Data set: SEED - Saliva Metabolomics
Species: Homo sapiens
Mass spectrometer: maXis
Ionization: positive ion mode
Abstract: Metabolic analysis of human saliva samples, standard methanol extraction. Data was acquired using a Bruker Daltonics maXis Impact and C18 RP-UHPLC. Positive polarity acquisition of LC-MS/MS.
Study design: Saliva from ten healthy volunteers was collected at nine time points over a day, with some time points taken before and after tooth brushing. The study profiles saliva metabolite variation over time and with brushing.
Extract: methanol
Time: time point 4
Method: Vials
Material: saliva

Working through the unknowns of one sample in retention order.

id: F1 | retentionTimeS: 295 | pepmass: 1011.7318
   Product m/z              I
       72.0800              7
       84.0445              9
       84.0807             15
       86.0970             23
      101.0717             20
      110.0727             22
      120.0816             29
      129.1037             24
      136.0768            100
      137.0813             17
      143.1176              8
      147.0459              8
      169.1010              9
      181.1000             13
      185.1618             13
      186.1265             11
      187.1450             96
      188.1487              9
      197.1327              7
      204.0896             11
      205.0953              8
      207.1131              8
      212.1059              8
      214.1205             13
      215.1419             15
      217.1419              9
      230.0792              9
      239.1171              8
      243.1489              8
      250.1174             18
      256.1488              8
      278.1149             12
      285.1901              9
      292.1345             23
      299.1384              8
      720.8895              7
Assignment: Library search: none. No formula scored well. Small ions: 129.1037 C6H13N2O+, 120.0816 C8H10N+, 101.0717 C4H9N2O+, 86.0970 C5H12N+, 84.0807 C5H10N+, 84.0445 C4H6NO+, 72.0800 C4H10N+. Possible markers: 120.0816 (phenylalanine immonium), 86.0970 (leucine or isoleucine immonium).

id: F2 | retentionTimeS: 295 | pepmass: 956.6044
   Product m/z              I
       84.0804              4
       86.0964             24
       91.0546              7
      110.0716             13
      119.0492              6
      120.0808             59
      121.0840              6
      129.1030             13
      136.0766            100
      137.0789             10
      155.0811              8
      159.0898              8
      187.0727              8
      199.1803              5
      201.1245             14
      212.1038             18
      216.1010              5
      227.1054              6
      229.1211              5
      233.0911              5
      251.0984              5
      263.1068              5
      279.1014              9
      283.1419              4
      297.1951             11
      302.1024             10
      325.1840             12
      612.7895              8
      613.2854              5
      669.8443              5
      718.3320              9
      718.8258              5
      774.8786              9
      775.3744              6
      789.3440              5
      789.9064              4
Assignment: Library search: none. No formula scored well. Small ions: 91.0546 C7H7+, 86.0964 C5H12N+. Possible markers: 86.0964 (leucine or isoleucine immonium).

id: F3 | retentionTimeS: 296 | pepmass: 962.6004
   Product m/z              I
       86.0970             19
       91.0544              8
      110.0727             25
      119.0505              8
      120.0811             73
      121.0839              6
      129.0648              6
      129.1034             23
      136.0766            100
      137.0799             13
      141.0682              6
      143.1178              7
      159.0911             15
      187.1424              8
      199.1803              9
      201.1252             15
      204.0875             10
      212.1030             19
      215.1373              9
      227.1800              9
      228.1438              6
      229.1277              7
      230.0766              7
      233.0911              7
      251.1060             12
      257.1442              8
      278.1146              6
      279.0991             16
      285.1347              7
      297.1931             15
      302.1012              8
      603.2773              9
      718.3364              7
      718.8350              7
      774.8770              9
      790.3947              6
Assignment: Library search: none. No formula scored well. Small ions: 120.0811 C8H10N+, 91.0544 C7H7+, 86.0970 C5H12N+. Possible markers: 120.0811 (phenylalanine immonium), 86.0970 (leucine or isoleucine immonium).

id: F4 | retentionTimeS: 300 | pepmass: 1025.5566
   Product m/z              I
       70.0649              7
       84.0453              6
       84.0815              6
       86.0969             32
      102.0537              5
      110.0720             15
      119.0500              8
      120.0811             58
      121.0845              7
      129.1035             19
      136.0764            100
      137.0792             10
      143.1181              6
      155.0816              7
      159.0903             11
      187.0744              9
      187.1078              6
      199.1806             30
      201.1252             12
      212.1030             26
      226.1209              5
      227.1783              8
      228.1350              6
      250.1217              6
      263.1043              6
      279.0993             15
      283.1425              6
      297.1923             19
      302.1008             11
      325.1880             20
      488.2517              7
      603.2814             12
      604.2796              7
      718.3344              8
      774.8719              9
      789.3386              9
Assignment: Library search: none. No formula scored well. Small ions: 120.0811 C8H10N+, 86.0969 C5H12N+, 84.0815 C5H10N+, 84.0453 C4H6NO+, 70.0649 C4H8N+. Possible markers: 120.0811 (phenylalanine immonium), 86.0969 (leucine or isoleucine immonium).

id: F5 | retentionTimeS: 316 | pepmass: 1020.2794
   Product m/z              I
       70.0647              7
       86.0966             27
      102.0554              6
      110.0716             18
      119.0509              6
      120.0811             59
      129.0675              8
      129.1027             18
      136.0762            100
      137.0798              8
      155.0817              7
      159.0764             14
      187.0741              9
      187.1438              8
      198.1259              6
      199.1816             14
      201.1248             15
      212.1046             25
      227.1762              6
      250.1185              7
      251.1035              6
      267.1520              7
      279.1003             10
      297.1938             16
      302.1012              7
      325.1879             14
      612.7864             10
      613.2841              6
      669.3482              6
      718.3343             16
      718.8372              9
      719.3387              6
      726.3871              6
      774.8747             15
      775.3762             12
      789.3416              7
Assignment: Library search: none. No formula scored well. Small ions: 120.0811 C8H10N+, 102.0554 C4H8NO2+, 86.0966 C5H12N+, 70.0647 C4H8N+. Possible markers: 120.0811 (phenylalanine immonium), 86.0966 (leucine or isoleucine immonium).

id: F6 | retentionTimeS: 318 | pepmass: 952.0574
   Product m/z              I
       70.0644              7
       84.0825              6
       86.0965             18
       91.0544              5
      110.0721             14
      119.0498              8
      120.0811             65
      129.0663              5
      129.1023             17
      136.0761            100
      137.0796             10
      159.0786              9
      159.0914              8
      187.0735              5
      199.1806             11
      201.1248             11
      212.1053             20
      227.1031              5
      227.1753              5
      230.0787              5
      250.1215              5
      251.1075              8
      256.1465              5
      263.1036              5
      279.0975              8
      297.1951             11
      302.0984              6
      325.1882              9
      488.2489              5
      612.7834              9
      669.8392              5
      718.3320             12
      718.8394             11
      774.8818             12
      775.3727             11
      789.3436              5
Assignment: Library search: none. No formula scored well. Small ions: 120.0811 C8H10N+, 91.0544 C7H7+, 86.0965 C5H12N+, 70.0644 C4H8N+. Possible markers: 120.0811 (phenylalanine immonium), 86.0965 (leucine or isoleucine immonium).

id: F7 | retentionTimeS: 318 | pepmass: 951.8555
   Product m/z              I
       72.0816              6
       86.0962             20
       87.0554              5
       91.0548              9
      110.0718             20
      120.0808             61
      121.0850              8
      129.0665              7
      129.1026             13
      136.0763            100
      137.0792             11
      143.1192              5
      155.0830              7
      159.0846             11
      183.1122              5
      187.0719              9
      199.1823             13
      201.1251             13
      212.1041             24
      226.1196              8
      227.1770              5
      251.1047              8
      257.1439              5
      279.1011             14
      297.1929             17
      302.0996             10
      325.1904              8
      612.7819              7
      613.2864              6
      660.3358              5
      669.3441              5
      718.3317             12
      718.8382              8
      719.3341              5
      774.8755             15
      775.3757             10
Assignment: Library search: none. No formula scored well. Small ions: 91.0548 C7H7+, 87.0554 C3H7N2O+, 86.0962 C5H12N+, 72.0816 C4H10N+. Possible markers: 86.0962 (leucine or isoleucine immonium).

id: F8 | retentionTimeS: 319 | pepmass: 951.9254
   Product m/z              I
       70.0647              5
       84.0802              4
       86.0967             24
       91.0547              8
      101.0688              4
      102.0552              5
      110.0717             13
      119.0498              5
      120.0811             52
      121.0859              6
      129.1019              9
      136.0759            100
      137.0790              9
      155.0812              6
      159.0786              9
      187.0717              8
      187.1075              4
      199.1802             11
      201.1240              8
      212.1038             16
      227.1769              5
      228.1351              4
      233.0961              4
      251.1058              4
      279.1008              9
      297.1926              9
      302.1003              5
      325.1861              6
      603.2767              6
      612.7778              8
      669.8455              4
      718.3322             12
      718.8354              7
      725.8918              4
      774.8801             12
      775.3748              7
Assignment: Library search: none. No formula scored well. Small ions: 120.0811 C8H10N+, 91.0547 C7H7+, 86.0967 C5H12N+, 70.0647 C4H8N+. Possible markers: 120.0811 (phenylalanine immonium), 86.0967 (leucine or isoleucine immonium).

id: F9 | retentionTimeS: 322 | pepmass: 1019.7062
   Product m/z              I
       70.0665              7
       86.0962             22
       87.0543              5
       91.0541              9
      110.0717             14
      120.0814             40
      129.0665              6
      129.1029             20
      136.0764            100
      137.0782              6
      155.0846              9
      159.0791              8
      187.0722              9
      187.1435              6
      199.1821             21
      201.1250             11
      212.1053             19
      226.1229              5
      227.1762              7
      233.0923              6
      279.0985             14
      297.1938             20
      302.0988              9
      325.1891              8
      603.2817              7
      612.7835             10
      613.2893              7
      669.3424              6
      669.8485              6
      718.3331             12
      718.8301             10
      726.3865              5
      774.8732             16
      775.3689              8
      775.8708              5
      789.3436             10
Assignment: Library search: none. No formula scored well. Small ions: 120.0814 C8H10N+, 87.0543 C3H7N2O+, 86.0962 C5H12N+, 70.0665 C4H8N+. Possible markers: 120.0814 (phenylalanine immonium), 86.0962 (leucine or isoleucine immonium).

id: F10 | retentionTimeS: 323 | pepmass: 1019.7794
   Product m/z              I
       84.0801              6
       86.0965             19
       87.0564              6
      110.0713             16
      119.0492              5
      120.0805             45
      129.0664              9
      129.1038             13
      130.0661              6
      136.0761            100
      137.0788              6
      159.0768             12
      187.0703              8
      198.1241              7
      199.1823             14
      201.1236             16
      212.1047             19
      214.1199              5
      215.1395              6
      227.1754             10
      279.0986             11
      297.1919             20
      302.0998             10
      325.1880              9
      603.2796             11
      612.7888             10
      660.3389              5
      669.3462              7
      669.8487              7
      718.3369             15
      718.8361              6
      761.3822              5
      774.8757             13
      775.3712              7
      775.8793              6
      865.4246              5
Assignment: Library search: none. No formula scored well. Small ions: 130.0661 C9H8N+, 129.1038 C6H13N2O+, 87.0564 C3H7N2O+, 86.0965 C5H12N+, 84.0801 C5H10N+. Possible markers: 86.0965 (leucine or isoleucine immonium).

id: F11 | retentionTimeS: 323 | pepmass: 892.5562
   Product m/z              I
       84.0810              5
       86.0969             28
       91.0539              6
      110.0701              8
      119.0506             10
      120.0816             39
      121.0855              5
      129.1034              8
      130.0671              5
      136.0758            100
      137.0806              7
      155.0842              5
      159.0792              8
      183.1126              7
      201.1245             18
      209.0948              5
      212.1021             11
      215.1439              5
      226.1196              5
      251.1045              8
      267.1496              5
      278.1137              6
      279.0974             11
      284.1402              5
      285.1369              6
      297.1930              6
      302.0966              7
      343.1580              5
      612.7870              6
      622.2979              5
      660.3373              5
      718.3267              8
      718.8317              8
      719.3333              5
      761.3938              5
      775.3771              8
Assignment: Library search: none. No formula scored well. Small ions: 120.0816 C8H10N+, 86.0969 C5H12N+. Possible markers: 120.0816 (phenylalanine immonium), 86.0969 (leucine or isoleucine immonium).

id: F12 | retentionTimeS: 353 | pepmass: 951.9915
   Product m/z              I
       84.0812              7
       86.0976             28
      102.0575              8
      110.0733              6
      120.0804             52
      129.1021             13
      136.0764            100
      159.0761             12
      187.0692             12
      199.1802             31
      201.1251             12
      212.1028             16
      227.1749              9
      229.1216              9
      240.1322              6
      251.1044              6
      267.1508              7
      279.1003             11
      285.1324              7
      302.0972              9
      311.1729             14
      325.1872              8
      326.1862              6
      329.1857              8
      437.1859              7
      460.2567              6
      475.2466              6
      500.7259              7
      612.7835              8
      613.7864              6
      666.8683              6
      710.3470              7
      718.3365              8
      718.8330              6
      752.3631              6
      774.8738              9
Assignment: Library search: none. No formula scored well. Small ions: 86.0976 C5H12N+, 84.0812 C5H10N+. Possible markers: 86.0976 (leucine or isoleucine immonium).

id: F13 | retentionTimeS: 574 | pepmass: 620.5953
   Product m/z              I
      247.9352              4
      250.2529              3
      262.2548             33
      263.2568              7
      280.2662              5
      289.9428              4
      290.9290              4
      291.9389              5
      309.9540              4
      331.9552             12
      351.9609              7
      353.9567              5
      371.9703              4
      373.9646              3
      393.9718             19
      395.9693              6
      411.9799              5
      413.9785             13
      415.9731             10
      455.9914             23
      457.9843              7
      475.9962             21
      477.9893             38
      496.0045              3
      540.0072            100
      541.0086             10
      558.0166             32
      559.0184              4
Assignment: Reads as inorganic or metal-containing ion. Estimated probability 0.80.

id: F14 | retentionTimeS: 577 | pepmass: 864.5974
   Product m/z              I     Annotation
       81.0717              6
       95.0840              7
       97.0649              5       C6H9O+
      121.1031             12
      134.0613              6      C8H8NO+
      135.1157             13
      149.1336              6      C11H17+
      152.0717             12    C8H10NO2+
      184.0725              7   C5H15NO4P+
      188.0924             19    C8H14NO4+
      206.1060             13
      208.0010             17    C5H7NO6P+
      220.0407             15
      262.2596              6
      264.2695             22     C18H34N+
      265.2583             11
      279.2681             54     C19H35O+
      280.2750             18
      282.2833              6
      284.2949              5    C18H38NO+
      284.8179              5
      339.2878             32    C21H39O3+
      502.5002              5    C34H64NO+
      520.5109             17   C34H66NO2+
      522.5250             25   C34H68NO2+
      523.5283             12
      540.3085             12
      540.5379             17   C34H70NO3+
      541.5374              8     C38H69O+
      561.5258            100    C37H69O3+
      562.5327             30  C33H73NO3P+
      563.5295             11
      781.5602              7  C41H82O11P+
      828.5906              7
      843.3922              5
      846.5860              7 C45H85NO11P+
Assignment: Likely formula C45H86NO12P ([M+H]+, ion C45H87NO12P+). Class: Glycerophospholipids. Estimated probability 0.90.
Chance of each structure for C45H86NO12P [M+H]+: CCCCCCCCC=CCCCCCCCC(=O)OC(COC=CCCCCCCCCCCCCCC)COP(=O)(O)OCCNCC1(O)OCC(O)C(O)C1O (in silico): 19%; CCCCCCCCC=CCCCCCCCCC(=O)OC(COC=CCCCCCCCCCCCCC)COP(=O)(O)OCCNCC1(O)OCC(O)C(O)C1O (in silico): 3%; something else: 78%

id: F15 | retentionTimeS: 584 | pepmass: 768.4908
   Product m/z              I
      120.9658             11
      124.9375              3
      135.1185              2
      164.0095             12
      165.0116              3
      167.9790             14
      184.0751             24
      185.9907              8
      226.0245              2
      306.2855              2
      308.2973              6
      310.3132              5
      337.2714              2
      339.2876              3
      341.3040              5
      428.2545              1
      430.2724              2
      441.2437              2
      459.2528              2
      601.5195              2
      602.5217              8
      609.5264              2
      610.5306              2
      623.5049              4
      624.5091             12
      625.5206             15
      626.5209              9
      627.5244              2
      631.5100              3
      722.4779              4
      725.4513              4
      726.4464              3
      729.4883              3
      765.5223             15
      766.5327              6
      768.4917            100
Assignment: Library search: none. No formula scored well. Losses from the precursor: C3H6 to 726.4464. Small ions: 135.1185 C10H15+.

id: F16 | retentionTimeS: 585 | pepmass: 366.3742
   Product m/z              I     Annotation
       69.0706             27        C5H9+
       81.0697             29        C6H9+
       83.0863             73       C6H11+
       86.0605             18      C4H8NO+
       93.0704             36        C7H9+
       95.0858             69       C7H11+
       97.0652             47       C6H9O+
       97.1022             87       C7H13+
      100.0756             46     C5H10NO+
      107.0852             48       C8H11+
      109.1012             40       C8H13+
      111.0817             45      C7H11O+
      111.1176             25       C8H15+
      114.0927             36     C6H12NO+
      121.1011             68       C9H13+
      123.1177             23       C9H15+
      125.0970             55      C8H13O+
      128.1076             17     C7H14NO+
      135.1170             87      C10H15+
      139.1137             32      C9H15O+
      142.1229             37     C8H16NO+
      149.1332             65      C11H17+
      153.1275             17     C10H17O+
      156.1415             21
      163.1484             40      C12H19+
      167.1420             21
      170.1566             16
      177.1642             16      C13H21+
      184.1708             16    C11H22NO+
      198.1869             17    C12H24NO+
      226.2163             21    C14H28NO+
      247.2416             15
      324.3634             16     C22H46N+
      331.3354             54      C24H43+
      349.3474             46     C24H45O+
      366.3747            100 C24H48NO+ (precursor)
Assignment: A weak lead: FA 24:1 amide, C24H47NO, [M+H]+. Estimated probability 0.53.
